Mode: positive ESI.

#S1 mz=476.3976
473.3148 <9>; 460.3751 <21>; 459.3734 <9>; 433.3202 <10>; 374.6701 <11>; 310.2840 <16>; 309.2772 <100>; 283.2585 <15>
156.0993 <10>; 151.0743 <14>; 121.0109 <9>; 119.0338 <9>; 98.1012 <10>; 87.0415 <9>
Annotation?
Ion formula probably C26H54NO6+. This scan alone may not settle the call. Some main peaks are unassigned, so the spectrum may be mixed. RT = 461 s

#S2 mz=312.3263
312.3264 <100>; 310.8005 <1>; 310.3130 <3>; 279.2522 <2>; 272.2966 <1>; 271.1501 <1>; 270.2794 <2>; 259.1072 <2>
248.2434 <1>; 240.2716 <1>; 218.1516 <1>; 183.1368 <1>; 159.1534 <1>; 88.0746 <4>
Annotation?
Ion formula probably C20H42NO+. RT = 482 s

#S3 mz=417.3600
415.2848 <5>; 415.2066 <7>; 414.8962 <5>; 410.7307 <7>; 355.1847 <9>; 324.1359 <11>; 316.2388 <5>; 312.2931 <12>
311.2945 <100> <C20H39O2+>; 297.1917 <7>; 269.7839 <6>; 191.1473 <11>; 157.1005 <4> <C12H13+>; 116.1055 <8>
Best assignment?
Ion formula probably C24H49O5+. This scan alone may not settle the call. RT = 491 s.
Ranked candidates for C24H48O5 [M+H]+: 2-[2-(2-hydroxyethoxy)ethoxy]ethyl octadecanoate, CCCCCCCCCCCCCCCCCC(=O)OCCOCCOCCO: 0.19; 2-[2-(2-hydroxyethoxy)ethoxy]ethyl 16-methylheptadecanoate, CC(C)CCCCCCCCCCCCCCC(=O)OCCOCCOCCO: 0.11; none of these: 0.70

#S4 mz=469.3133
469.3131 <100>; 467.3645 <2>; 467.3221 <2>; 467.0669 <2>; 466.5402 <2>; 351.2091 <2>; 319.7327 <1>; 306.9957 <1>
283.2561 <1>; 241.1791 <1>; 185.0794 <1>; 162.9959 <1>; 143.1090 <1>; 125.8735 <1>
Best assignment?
Ion formula probably C26H45O7+. This scan alone may not settle the call. RT = 450 s

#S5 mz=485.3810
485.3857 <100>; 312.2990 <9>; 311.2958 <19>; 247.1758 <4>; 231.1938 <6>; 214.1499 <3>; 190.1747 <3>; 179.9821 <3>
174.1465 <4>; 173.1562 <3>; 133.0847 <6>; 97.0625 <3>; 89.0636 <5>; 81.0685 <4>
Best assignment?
Ion formula probably C28H53O6+. This scan alone may not settle the call. RT = 475 s

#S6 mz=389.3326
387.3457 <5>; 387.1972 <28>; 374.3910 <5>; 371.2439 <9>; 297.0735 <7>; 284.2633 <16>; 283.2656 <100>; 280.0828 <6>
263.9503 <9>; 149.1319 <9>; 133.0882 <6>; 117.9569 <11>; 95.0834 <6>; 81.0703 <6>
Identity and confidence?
Low-mass fragments fit 149.1319 C11H17+, 81.0703 C6H9+. Formula: undetermined. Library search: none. RT = 458 s

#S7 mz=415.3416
413.3679 <5>; 310.2782 <17>; 309.2793 <100> <C20H37O2+>; 308.2267 <4>; 151.0965 <5> <C6H15O4+>; 129.0571 <7>; 119.0826 <5>; 88.0700 <12>
Identity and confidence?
[M+H]+ of C24H46O5; a weak lead is 2-[2-(2-hydroxyethoxy)ethoxy]ethyl (Z)-octadec-9-enoate, CCCCCCCCC=CCCCCCCCC(=O)OCCOCCOCCO or something close to it. This scan alone may not settle the call. RT = 463 s.
Ranked candidates for C24H46O5 [M+H]+: 2-[2-(2-hydroxyethoxy)ethoxy]ethyl (Z)-octadec-9-enoate, CCCCCCCCC=CCCCCCCCC(=O)OCCOCCOCCO: 0.55; none of these: 0.45

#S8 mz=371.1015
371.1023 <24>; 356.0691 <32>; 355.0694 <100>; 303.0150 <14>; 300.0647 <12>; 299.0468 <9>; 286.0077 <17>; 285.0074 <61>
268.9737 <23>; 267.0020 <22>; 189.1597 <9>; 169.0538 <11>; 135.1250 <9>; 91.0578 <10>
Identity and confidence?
Reads as siloxane background ion. RT = 456 s

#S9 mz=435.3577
433.3067 <13>; 433.2745 <5>; 433.2015 <8>; 317.2030 <6>; 229.1995 <6>; 192.1116 <6>; 182.0006 <6>; 180.9702 <5>
133.1122 <9>; 116.9930 <14>; 99.0739 <5>; 98.9846 <100> <H4O4P+>; 80.9743 <5> <H2O3P+>; 77.0030 <7>
What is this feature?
[M+H]+ of C24H51O4P; a weak lead is Tris(2-ethylhexyl)phosphate, CCCCC(CC)COP(=O)(OCC(CC)CCCC)OCC(CC)CCCC or something close to it. RT = 466 s.
Ranked candidates for C24H51O4P [M+H]+: Tris(2-ethylhexyl)phosphate, CCCCC(CC)COP(=O)(OCC(CC)CCCC)OCC(CC)CCCC: 0.39; none of these: 0.61

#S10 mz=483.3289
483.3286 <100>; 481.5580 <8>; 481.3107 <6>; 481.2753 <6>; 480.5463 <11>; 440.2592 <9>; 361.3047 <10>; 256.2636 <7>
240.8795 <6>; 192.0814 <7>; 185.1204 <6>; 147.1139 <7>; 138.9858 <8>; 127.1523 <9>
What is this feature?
Ion formula probably C25H48NaO7+. This ion alone may not settle the call. RT = 479 s

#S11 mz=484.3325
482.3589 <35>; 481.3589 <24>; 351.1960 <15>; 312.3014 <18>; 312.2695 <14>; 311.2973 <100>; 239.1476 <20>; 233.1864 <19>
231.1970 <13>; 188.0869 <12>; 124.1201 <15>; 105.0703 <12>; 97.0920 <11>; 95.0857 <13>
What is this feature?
Low-mass fragments fit 105.0703 C8H9+, 95.0857 C7H11+. Formula: undetermined. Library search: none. RT = 474 s

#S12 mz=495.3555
493.4606 <7>; 351.2076 <8>; 344.9948 <9>; 313.2920 <8>; 312.2988 <23>; 311.2940 <100> <C20H39O2+>; 270.2917 <9>; 269.2746 <7>
177.1135 <24>; 155.1028 <7>; 146.0890 <9>; 133.0863 <16>; 98.9823 <7>; 89.0618 <12>
Annotation?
Ion formula probably C24H52N2O6P+. RT = 471 s

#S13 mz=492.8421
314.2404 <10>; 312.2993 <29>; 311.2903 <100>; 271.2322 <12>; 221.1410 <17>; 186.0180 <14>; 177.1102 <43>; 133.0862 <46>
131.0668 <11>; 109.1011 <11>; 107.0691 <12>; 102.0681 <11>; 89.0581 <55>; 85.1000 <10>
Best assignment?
Low-mass fragments fit 133.0862 C6H13O3+, 109.1011 C8H13+, 107.0691 C4H11O3+, 85.1000 C6H13+. Formula: undetermined. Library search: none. RT = 473 s

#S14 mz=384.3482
340.3339 <9>; 339.3524 <32>; 338.3423 <100> <C22H44NO+ loss of CH2O2>; 322.3171 <9>; 321.3105 <31>; 303.3023 <7> <C22H39+ loss of CH7NO3>; 290.6883 <10>; 241.2345 <7>
198.1853 <7> <C12H24NO+>; 191.1770 <7>; 167.1534 <7>; 149.1351 <7>; 128.1147 <8>; 95.0907 <8>
What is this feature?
Likely formula C23H45NO3 ([M+H]+, ion C23H46NO3+). RT = 462 s.
Ranked candidates for C23H45NO3 [M+H]+: 5-(octadecylamino)-5-oxopentanoic acid, CCCCCCCCCCCCCCCCCCNC(=O)CCCC(=O)O: 0.18; none of these: 0.82

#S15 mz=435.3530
435.3551 <8> <precursor>; 433.3077 <11>; 428.8389 <8>; 415.2664 <7>; 396.1905 <7>; 283.2633 <6> <C18H35O2+>; 227.1983 <10>; 198.9907 <11>
126.9490 <9>; 123.1165 <13> <C9H15+>; 116.9943 <9>; 98.9848 <100>; 87.0423 <12>; 85.1014 <10> <C6H13+>
Best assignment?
Ion formula probably C24H48N2NaO3+. This scan alone may not settle the call. RT = 470 s.
Ranked candidates for C24H48N2O3 [M+Na]+: 2-amino-6-(octadecanoylamino)hexanoic acid, CCCCCCCCCCCCCCCCCC(=O)NCCCCC(N)C(=O)O: 0.30; none of these: 0.70

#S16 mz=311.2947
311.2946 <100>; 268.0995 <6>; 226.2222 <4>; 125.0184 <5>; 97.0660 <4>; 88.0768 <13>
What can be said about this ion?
Ion formula probably C20H39O2+. RT = 481 s

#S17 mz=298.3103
298.3113 <100> <precursor>; 262.2256 <2>; 259.1213 <2>; 257.2739 <10>; 256.2634 <46> <C16H34NO+ loss of C3H6>; 236.1437 <2>; 218.8715 <5>; 152.0762 <3>
116.1142 <4>; 102.0919 <3> <C5H12NO+>; 95.0855 <4> <C7H11+>
What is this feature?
Likely formula C19H39NO ([M+H]+, ion C19H40NO+). RT = 474 s.
Ranked candidates for C19H39NO [M+H]+: Palmitoylisopropylamide, CCCCCCCCCCCCCCCC(=O)NC(C)C: 0.20; Hexadecanoic acid propylamide, CCCCCCCCCCCCCCCC(=O)NCCC: 0.07; 2-heptyl-N-propan-2-ylnonanamide, CCCCCCCC(CCCCCCC)C(=O)NC(C)C: 0.03; none of these: 0.70

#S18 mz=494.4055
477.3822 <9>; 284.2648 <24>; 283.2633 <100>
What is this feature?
Composition C26H56NO7+; not identified further. Some main peaks are unassigned, so the spectrum may be mixed. RT = 454 s

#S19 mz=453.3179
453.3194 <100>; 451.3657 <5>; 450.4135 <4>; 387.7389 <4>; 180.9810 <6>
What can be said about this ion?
Ion formula probably C26H45O6+. This scan alone may not settle the call. RT = 479 s

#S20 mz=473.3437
471.3682 <8>; 471.3260 <29>; 470.3256 <8>; 353.2148 <9>; 312.3062 <18>; 311.2943 <100> <C20H39O2+>; 307.1119 <10>; 227.2009 <8> <C14H27O2+>
177.1127 <12>; 146.1007 <8>; 133.0860 <17>; 98.9826 <9>; 97.1031 <8>; 89.0598 <10>
Best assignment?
Ion formula probably C26H49O7+. This scan alone may not settle the call. RT = 474 s

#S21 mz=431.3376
429.3163 <4>; 429.2714 <11>; 411.1071 <5>; 402.2136 <4>; 312.3018 <26>; 311.2931 <100> <C20H39O2+>; 226.1864 <5>; 224.2081 <4>
119.0743 <4>; 98.9858 <8>; 80.9735 <4>
Best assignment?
Likely formula C24H46O6 ([M+H]+, ion C24H47O6+). RT = 481 s.
Ranked candidates for C24H46O6 [M+H]+: 2-[2-(2-octadecanoyloxyethoxy)ethoxy]acetic acid, CCCCCCCCCCCCCCCCCC(=O)OCCOCCOCC(=O)O: 0.48; Sorbitan stearate, CCCCCCCCCCCCCCCCCC(=O)OCC(O)C1OCC(O)C1O: 0.05; none of these: 0.47

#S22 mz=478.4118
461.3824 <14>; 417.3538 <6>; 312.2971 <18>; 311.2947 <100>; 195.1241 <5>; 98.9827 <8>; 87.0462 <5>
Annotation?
Composition C26H56NO6+; not identified further. Some main peaks are unassigned, so the spectrum may be mixed. RT = 489 s

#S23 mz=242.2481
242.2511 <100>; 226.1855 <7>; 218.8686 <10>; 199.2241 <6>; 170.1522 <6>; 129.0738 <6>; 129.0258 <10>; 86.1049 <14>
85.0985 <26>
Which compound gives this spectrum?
Composition C15H32NO+; not identified further. This scan alone may not settle the call. RT = 457 s

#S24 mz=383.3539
381.3062 <24>; 365.3353 <10>; 364.3651 <11>; 345.1383 <5>; 338.3372 <9>; 329.1788 <6>; 303.3049 <5> <C22H39+ loss of C2H8O3>; 184.1673 <5>
183.1420 <5>; 176.0363 <8>; 127.1092 <5>; 110.1048 <13>; 109.1008 <100> <C8H13+>; 97.0677 <6>
Identity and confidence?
Composition C24H47O3+; not identified further. This scan alone may not settle the call. RT = 468 s

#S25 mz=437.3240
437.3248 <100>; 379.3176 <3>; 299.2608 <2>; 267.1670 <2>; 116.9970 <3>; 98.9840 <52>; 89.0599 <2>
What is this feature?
Ion formula probably C24H46NaO5+. This ion alone may not settle the call. RT = 463 s

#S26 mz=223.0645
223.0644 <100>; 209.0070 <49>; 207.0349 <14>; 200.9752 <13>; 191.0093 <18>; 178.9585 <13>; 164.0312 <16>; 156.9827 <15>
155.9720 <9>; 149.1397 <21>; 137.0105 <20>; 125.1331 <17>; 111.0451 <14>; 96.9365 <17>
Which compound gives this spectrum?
Ion formula probably C9H19S3+. This scan alone may not settle the call. Some main peaks are unassigned, so the spectrum may be mixed. RT = 488 s

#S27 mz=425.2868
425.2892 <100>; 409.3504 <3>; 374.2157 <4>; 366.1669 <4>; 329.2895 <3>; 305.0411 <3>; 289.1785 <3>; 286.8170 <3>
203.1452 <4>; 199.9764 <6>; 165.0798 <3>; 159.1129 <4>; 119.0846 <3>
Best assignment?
Ion formula probably C22H42NaO6+. This scan alone may not settle the call. RT = 448 s

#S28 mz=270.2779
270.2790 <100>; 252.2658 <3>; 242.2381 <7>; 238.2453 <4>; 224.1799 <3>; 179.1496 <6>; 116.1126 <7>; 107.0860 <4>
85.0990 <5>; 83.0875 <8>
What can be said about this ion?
Composition C17H36NO+; not identified further. This scan alone may not settle the call. RT = 487 s

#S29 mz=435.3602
418.1352 <6>; 417.3572 <11>; 312.3009 <15>; 311.2950 <37>; 267.0947 <5>; 226.9577 <5>; 210.9961 <5>; 198.9852 <4>
195.0011 <4>; 191.1782 <5> <C14H23+>; 163.1149 <4>; 148.0839 <4>; 116.9936 <4>; 98.9837 <100> <H4O4P+>
Which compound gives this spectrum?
[M+H]+ of C24H51O4P; a weak lead is didodecyl hydrogen phosphate, CCCCCCCCCCCCOP(=O)(O)OCCCCCCCCCCCC or something close to it. RT = 491 s.
Ranked candidates for C24H51O4P [M+H]+: didodecyl hydrogen phosphate, CCCCCCCCCCCCOP(=O)(O)OCCCCCCCCCCCC: 0.62; Tris(2-ethylhexyl)phosphate, CCCCC(CC)COP(=O)(OCC(CC)CCCC)OCC(CC)CCCC: 0.05; none of these: 0.33

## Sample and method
Organism: Homo sapiens
Mass spectrometer: maXis
Preparation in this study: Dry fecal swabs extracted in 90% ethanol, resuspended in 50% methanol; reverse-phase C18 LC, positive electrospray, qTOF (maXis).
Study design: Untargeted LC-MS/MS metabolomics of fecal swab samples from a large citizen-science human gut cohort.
Clinical group: healthy
Extract: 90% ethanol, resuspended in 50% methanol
Material: feces
Title: AmericanGut3K dataset
Tags: Fecal
